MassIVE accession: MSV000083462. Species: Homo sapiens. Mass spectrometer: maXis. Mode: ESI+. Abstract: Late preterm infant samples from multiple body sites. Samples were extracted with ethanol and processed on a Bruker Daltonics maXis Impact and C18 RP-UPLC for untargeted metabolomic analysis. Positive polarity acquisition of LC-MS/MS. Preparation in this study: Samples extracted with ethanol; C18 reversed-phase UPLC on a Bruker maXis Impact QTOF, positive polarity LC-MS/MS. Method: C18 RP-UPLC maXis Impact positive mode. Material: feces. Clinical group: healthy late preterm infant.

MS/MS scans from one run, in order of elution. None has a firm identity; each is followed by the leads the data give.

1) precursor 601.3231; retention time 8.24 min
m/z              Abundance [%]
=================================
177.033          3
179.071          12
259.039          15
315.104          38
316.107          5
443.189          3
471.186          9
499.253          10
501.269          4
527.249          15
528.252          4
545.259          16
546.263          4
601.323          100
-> Losses from the precursor: C4H8 to 545.259. Candidate ion formulas, none certain: C28H50NaO12+, score 0.11.

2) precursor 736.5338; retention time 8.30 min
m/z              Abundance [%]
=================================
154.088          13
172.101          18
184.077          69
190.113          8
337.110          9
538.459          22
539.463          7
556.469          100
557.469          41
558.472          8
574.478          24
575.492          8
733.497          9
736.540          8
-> Losses from the precursor: C6H10O5 to 574.478, C6H12O6 to 556.469.

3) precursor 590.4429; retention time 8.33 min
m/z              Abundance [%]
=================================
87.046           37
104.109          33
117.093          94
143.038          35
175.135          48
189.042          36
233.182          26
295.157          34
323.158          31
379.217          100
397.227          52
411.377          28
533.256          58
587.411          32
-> Small ions: 117.093 C6H13O2+, 104.109 C5H14NO+. Possible markers: 104.109 (choline).

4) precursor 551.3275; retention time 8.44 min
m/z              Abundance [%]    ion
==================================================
133.089          3
331.216          2
337.109          2
393.190          2                C25H26FO3+
449.259          7
450.263          2
451.271          6
452.281          2                C28H38NO4+ loss of C5H6FN
477.259          11               C29H34FN2O3+ loss of C4H10O
478.259          3
495.260          6
549.318          5
549.376          2
551.329          100              precursor
-> Likely formula C33H43FN2O4 ([M+H]+, ion C33H44FN2O4+). This scan alone may not settle the call. Estimated probability 0.71.
Candidates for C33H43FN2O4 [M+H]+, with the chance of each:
- Cc1nc2c(cc(C3CCC(C)(C)CC3)n2C)c(-c2cc(F)c3c(c2C)CCCO3)c1C(OC(C)(C)C)C(=O)O: 0.27
- other: 0.73

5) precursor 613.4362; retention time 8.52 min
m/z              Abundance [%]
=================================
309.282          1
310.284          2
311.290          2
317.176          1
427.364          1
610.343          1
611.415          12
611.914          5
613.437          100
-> Ion formula probably C32H62NaO9+. This ion alone may not settle the call.

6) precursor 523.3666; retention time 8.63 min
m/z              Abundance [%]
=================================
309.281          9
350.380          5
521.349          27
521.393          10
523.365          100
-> Ion formula probably C28H52NaO7+. This scan alone may not settle the call.

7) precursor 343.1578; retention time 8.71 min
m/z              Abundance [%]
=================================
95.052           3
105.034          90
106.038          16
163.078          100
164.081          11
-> Composition C20H23O5+; not identified further. This scan alone may not settle the call. Much of the strong signal is not assigned to this ion.

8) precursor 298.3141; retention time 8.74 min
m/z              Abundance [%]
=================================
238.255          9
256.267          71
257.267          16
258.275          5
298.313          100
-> Composition C19H40NO+; not identified further. This scan alone may not settle the call.
